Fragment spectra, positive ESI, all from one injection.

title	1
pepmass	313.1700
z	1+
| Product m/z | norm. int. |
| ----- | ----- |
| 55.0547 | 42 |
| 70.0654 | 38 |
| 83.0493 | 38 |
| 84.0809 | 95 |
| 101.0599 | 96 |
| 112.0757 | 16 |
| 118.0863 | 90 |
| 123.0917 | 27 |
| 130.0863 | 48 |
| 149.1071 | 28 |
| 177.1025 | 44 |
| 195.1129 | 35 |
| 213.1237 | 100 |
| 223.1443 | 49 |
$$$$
Fragments with one fitting formula: 149.1071 C9H13N2+, 130.0863 C6H12NO2+, 123.0917 C7H11N2+, 118.0863 C5H12NO2+, 112.0757 C6H10NO+, 101.0599 C5H9O2+, 84.0809 C5H10N+, 83.0493 C5H7O+, 70.0654 C4H8N+, 55.0547 C4H7+. Often a marker: 84.0809 (lysine or pipecolate immonium), 70.0654 (proline immonium); isomers are possible. tR 24 s.

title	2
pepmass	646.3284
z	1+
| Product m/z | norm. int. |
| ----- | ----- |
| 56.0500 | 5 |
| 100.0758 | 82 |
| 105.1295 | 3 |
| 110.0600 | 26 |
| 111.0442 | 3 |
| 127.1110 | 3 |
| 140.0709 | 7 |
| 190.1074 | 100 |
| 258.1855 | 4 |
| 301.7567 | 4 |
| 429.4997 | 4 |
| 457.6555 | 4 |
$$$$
Tentative formulas, best first: C27H52NO16+ (78% of fragment height). Fragments with one fitting formula: 140.0709 C7H10NO2+, 110.0600 C6H8NO+, 100.0758 C5H10NO+. tR 26 s.

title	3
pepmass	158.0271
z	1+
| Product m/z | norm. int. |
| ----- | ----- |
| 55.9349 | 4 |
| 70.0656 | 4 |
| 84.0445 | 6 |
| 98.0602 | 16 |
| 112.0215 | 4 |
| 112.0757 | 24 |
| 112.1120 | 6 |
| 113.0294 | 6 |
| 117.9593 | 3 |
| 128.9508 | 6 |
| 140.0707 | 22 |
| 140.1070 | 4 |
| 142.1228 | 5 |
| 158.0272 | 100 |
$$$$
Ion formula probably C6H8NO2S+. This spectrum alone may not be enough to confirm it. tR 33 s.

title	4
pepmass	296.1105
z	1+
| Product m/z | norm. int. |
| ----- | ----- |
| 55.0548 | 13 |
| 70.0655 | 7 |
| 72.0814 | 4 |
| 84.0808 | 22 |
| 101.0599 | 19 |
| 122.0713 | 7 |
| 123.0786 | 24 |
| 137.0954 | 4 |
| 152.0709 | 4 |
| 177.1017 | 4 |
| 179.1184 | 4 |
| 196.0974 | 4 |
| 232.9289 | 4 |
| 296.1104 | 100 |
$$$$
Ion formula probably C12H19NNaO6+. Another ion of the same compound would help confirm this. Confidence 0.83. tR 35 s.
Peaks: 55.0548: C4H7+; 70.0655: C4H8N+; 72.0814: C4H10N+; 84.0808: C5H10N+; 101.0599: C5H9O2+ (loss of C7H10NNaO4); 123.0786: C6H12NaO+ (loss of C6H7NO5); 137.0954: C9H13O+ (loss of C3H6NNaO5); 152.0709: C8H10NO2+ (loss of C4H9NaO4); 196.0974: C10H14NO3+ (loss of C2H5NaO3); 296.1104: precursor

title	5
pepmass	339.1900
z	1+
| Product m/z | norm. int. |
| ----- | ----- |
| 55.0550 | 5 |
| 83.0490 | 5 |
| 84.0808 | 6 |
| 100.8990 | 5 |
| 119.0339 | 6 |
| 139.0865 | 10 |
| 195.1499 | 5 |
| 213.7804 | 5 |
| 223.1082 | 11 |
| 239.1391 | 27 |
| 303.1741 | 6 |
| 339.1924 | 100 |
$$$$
Tentative formulas, best first: C17H27N2O5+ (77% of fragment height). Fragments with one fitting formula: 139.0865 C7H11N2O+, 84.0808 C5H10N+, 55.0550 C4H7+. Often a marker: 84.0808 (lysine or pipecolate immonium); isomers are possible. tR 124 s.

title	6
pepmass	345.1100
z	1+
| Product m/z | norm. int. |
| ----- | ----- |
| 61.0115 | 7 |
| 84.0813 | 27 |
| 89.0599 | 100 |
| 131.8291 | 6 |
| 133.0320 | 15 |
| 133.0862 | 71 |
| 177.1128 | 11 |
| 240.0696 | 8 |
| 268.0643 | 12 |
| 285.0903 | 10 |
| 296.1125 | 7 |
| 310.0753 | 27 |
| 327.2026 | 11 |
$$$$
Tentative formulas, best first: C14H21N2O6S+ (85% of fragment height). Precursor loses C2H4O2 to 285.0903. Fragments with one fitting formula: 133.0862 C6H13O3+, 89.0599 C4H9O2+, 84.0813 C5H10N+. Often a marker: 133.0862 (polyethylene glycol unit), 89.0599 (polyethylene glycol unit), 84.0813 (lysine or pipecolate immonium); isomers are possible. tR 134 s.

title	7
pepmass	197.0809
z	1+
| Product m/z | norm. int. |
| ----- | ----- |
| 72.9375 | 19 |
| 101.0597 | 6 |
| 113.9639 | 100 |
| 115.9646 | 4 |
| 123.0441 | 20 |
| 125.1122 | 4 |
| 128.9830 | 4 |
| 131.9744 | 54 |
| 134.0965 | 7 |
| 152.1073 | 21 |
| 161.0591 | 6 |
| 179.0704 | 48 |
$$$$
Likely inorganic or metal-containing ion. Confidence 0.80. tR 135 s.

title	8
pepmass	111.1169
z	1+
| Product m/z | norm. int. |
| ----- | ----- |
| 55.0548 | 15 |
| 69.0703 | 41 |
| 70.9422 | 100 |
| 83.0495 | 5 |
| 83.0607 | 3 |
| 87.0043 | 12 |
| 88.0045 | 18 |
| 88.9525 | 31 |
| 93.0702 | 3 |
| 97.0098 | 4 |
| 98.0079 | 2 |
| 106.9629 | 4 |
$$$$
Ion formula C8H15+; adduct and structure open. This scan alone may not settle the call. Some main peaks are unassigned, so the spectrum may be mixed. tR 136 s.

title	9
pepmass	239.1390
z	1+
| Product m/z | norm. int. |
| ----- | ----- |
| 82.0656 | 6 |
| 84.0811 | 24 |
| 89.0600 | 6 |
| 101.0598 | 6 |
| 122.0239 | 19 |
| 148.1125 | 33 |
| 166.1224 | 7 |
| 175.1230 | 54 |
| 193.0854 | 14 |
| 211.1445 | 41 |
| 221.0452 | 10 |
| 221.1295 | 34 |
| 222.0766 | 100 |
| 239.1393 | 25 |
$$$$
Likely formula C12H18N2O3 ([M+H]+, ion C12H19N2O3+). Confidence 0.89. tR 138 s.
Peaks: 82.0656: C5H8N+ (loss of C7H11NO3); 84.0811: C5H10N+ (loss of C7H9NO3); 101.0598: C5H9O2+ (loss of C7H10N2O); 122.0239: C6H4NO2+ (loss of C6H15NO); 148.1125: C10H14N+ (loss of C2H5NO3); 166.1224: C10H16NO+ (loss of C2H3NO2); 175.1230: C11H15N2+ (loss of CH2O2 + H2O); 193.0854: C11H13O3+ (loss of CH6N2); 211.1445: C11H19N2O2+ (loss of CO); 221.1295: C12H17N2O2+ (loss of H2O); 239.1393: precursor

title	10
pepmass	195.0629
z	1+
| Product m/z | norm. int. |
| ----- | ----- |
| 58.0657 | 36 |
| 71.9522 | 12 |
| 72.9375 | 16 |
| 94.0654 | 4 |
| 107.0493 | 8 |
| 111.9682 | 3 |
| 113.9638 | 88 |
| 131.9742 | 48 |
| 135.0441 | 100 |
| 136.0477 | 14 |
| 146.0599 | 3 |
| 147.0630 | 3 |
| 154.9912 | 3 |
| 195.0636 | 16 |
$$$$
Fragments with one fitting formula: 58.0657 C3H8N+. tR 139 s.

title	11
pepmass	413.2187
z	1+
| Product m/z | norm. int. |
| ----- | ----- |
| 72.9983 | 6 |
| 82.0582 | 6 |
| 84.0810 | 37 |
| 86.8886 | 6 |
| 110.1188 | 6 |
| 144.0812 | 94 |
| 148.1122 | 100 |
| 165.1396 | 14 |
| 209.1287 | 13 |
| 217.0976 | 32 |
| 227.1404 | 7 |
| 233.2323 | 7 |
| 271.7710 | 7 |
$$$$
Ion formula probably C22H29N4O4+. Confidence 0.58. tR 150 s.
Peaks: 84.0810: C5H10N+; 144.0812: C10H10N+; 148.1122: C10H14N+; 165.1396: C10H17N2+; 209.1287: C11H17N2O2+; 217.0976: C12H13N2O2+ (loss of C10H16N2O2)

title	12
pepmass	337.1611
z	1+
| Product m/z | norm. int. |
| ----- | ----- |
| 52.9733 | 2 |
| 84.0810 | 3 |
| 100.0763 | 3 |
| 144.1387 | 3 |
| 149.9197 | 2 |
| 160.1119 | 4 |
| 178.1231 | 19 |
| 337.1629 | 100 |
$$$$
Tentative formulas, best first: C13H25N2O8+ (80% of fragment height); C14H29N2O3S2+ (80% of fragment height). Fragments with one fitting formula: 144.1387 C8H18NO+, 100.0763 C5H10NO+, 84.0810 C5H10N+. Often a marker: 84.0810 (lysine or pipecolate immonium); isomers are possible. tR 163 s.

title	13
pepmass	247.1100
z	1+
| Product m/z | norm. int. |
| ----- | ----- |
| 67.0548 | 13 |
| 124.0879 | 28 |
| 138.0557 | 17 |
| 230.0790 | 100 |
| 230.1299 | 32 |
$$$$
Fragments with one fitting formula: 138.0557 C7H8NO2+, 67.0548 C5H7+. tR 164 s.

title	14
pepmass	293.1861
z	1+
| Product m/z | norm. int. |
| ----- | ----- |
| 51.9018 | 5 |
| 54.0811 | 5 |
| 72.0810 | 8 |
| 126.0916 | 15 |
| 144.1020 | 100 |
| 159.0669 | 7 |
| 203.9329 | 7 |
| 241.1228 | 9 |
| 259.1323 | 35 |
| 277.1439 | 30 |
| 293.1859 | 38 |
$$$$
Likely formula C16H24N2O3 ([M+H]+, ion C16H25N2O3+). Confidence 0.76. tR 167 s.
Possible structures for C16H24N2O3 [M+H]+ (probability): Cc1cccc(C)c1NC(=O)C1C(O)CCCN1CCO (in silico) 13%; Cc1cccc(C)c1NC(=O)C1CC(O)CCN1CCO (in silico) 6%; none of these 81%
Peaks: 72.0810: C4H10N+; 126.0916: C7H12NO+ (loss of C9H13NO2); 144.1020: C7H14NO2+ (loss of C9H11NO); 293.1859: precursor

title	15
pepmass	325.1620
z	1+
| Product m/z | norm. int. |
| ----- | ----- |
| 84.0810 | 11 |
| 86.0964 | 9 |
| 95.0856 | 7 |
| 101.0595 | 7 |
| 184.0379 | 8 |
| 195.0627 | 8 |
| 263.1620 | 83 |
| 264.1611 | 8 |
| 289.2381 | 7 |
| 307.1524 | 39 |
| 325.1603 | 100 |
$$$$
Precursor loses H2O to 307.1524. Fragments with one fitting formula: 95.0856 C7H11+, 86.0964 C5H12N+, 84.0810 C5H10N+. tR 179 s.

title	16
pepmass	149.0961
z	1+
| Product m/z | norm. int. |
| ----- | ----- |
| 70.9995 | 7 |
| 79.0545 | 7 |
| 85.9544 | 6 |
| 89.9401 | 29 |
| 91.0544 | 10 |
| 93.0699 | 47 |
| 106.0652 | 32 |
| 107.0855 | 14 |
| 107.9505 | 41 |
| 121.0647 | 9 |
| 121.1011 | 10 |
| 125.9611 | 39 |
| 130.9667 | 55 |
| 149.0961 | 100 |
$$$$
Ion formula C10H13O+; adduct and structure open. tR 196 s.

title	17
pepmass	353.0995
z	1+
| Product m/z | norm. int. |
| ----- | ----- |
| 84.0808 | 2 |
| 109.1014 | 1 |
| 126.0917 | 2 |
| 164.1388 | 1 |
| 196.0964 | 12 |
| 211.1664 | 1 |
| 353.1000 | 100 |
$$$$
Fragments with one fitting formula: 126.0917 C7H12NO+, 109.1014 C8H13+, 84.0808 C5H10N+. tR 205 s.

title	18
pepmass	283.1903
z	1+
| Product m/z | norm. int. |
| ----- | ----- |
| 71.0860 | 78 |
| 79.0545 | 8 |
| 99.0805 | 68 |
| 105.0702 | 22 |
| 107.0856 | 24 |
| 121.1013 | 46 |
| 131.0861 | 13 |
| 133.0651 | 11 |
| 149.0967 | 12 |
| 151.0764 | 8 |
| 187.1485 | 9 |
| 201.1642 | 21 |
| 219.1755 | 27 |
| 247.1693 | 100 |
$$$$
Likely formula C16H26O4 ([M+H]+, ion C16H27O4+). Confidence 0.86. tR 219 s.
Possible structures (probability): CCCCCC(=O)CCC1C(O)CC2OC(=O)CCC21 as [M+H]+ (in silico) 9%; CCCCCC(=O)CCC1C(O)CC(O)C1CCC(=O)O as [M+H-H2O]+ 5%; none of these 86%
Peaks: 71.0860: C5H11+; 79.0545: C6H7+; 99.0805: C6H11O+ (loss of C10H16O3); 105.0702: C8H9+ (loss of C8H18O4); 107.0856: C8H11+ (loss of C8H16O4); 121.1013: C9H13+ (loss of C7H14O4); 131.0861: C10H11+ (loss of C6H16O4); 133.0651: C9H9O+ (loss of C7H18O3); 149.0967: C10H13O+ (loss of C6H14O3); 151.0764: C9H11O2+ (loss of C7H16O2); 187.1485: C14H19+ (loss of C2H8O4); 201.1642: C15H21+ (loss of CH6O4); 219.1755: C15H23O+ (loss of CH2O2 + H2O); 247.1693: C16H23O2+ (loss of 2 H2O)

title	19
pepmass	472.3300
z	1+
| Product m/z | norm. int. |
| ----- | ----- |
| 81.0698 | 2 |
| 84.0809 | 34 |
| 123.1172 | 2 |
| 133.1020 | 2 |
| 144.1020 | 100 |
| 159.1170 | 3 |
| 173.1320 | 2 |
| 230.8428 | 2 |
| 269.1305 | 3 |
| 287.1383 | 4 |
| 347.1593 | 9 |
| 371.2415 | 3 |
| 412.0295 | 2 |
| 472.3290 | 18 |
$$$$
Fragments with one fitting formula: 144.1020 C7H14NO2+, 84.0809 C5H10N+. Often a marker: 84.0809 (lysine or pipecolate immonium); isomers are possible. tR 245 s.

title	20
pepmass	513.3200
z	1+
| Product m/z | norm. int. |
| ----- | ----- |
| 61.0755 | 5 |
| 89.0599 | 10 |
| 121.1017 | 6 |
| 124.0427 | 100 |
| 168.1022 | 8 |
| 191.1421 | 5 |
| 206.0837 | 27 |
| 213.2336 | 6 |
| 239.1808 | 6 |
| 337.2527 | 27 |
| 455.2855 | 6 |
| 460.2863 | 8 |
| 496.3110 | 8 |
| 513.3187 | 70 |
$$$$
Fragments with one fitting formula: 121.1017 C9H13+, 89.0599 C4H9O2+, 61.0755 C2H9N2+. tR 247 s.

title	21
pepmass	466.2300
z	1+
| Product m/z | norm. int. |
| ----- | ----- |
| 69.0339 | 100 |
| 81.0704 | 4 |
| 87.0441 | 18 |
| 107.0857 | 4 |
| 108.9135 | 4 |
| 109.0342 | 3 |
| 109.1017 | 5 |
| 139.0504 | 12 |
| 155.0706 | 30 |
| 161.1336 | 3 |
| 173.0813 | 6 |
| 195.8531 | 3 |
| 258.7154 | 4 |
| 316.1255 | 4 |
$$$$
Tentatively CC(O)CC(=O)OC(C)CC(=O)OC(C)CC(=O)OC(C)CC(=O)OC(C)CC(=O)O (C20H32O11, [M+NH4]+). Likely class: Carboxylic acids and derivatives. Confidence 0.64. tR 255 s.
Possible structures for C20H32O11 [M+NH4]+ (probability): CC(O)CC(=O)OC(C)CC(=O)OC(C)CC(=O)OC(C)CC(=O)OC(C)CC(=O)O 64%; none of these 36%
Peaks: 69.0339: C4H5O+; 81.0704: C6H9+; 87.0441: C4H7O2+; 107.0857: C8H11+; 109.1017: C8H13+; 155.0706: C8H11O3+; 173.0813: C8H13O4+

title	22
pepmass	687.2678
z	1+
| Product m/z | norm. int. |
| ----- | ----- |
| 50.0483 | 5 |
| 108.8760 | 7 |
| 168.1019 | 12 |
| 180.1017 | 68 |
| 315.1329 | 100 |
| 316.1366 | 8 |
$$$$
Tentative formulas, best first: C39H40N2NaO8+ (83% of fragment height). tR 263 s.

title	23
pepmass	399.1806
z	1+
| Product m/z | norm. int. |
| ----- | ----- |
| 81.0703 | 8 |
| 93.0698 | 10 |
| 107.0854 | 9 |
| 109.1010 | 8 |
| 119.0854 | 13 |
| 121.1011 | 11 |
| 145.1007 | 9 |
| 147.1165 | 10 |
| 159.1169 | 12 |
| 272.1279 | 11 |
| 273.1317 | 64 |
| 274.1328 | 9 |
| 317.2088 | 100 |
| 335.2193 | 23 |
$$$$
Likely formula C18H32O6S ([M+Na]+, ion C18H32NaO6S+). This scan alone may not settle the call. Confidence 0.78. tR 266 s.
Peaks: 81.0703: C6H9+; 93.0698: C7H9+; 107.0854: C8H11+; 109.1010: C8H13+; 119.0854: C9H11+; 121.1011: C9H13+; 145.1007: C11H13+; 147.1165: C11H15+; 159.1169: C12H15+; 317.2088: C18H30NaO3+ (loss of H2O3S); 335.2193: C18H32NaO4+ (loss of O2S)

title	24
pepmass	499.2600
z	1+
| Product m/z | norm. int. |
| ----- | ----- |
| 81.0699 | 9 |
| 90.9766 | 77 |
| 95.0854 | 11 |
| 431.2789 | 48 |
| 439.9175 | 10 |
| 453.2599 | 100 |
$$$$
Fragments with one fitting formula: 95.0854 C7H11+, 81.0699 C6H9+. tR 283 s.

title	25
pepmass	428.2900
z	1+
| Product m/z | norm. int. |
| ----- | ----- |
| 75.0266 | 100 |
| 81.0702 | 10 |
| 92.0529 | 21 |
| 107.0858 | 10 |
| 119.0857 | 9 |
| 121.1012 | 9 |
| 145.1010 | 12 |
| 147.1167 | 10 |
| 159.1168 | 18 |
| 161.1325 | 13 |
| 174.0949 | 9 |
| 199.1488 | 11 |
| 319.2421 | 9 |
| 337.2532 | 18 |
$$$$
Fragments with one fitting formula: 161.1325 C12H17+, 159.1168 C12H15+, 147.1167 C11H15+, 145.1010 C11H13+, 121.1012 C9H13+, 119.0857 C9H11+, 107.0858 C8H11+, 81.0702 C6H9+. tR 285 s.

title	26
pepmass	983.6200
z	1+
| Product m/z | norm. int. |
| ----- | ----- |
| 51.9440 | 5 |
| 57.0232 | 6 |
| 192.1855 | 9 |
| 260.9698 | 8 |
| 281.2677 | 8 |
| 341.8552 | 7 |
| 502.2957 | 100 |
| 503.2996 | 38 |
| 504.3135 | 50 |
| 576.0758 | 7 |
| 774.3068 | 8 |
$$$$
Ion formula probably C56H91N2O8S2+. Another ion of the same compound would help confirm this. Confidence 0.52. tR 293 s.
Peaks: 260.9698: C8H5O8S+; 502.2957: C32H40NO4+

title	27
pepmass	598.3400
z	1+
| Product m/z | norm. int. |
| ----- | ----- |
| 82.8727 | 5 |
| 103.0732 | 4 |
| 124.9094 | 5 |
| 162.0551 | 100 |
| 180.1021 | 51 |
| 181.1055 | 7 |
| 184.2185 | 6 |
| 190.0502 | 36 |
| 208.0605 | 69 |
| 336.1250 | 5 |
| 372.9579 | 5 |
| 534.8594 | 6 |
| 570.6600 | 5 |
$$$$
Tentative formulas, best first: C31H52NO8S+ (74% of fragment height). tR 320 s.

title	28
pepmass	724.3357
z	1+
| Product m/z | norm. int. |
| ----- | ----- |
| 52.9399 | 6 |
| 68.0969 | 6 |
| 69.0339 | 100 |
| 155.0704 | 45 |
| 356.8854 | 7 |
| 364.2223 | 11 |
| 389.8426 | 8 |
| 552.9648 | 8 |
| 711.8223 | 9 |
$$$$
Fragments with one fitting formula: 155.0704 C8H11O3+, 69.0339 C4H5O+. tR 323 s.

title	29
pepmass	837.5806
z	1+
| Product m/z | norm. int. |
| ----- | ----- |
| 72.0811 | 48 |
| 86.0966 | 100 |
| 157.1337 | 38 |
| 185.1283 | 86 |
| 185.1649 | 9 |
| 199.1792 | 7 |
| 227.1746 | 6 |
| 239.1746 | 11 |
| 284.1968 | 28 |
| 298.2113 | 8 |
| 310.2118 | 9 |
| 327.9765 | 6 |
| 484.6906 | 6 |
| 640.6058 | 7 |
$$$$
Fragments with one fitting formula: 157.1337 C8H17N2O+, 86.0966 C5H12N+, 72.0811 C4H10N+. Often a marker: 86.0966 (leucine or isoleucine immonium); isomers are possible. tR 329 s.

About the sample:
Organism: Rattus norvegicus
Instrument: Q Exactive
Preparation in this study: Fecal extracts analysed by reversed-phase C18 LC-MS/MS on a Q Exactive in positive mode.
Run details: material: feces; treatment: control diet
Title: ONR Primary - Rat - fecal
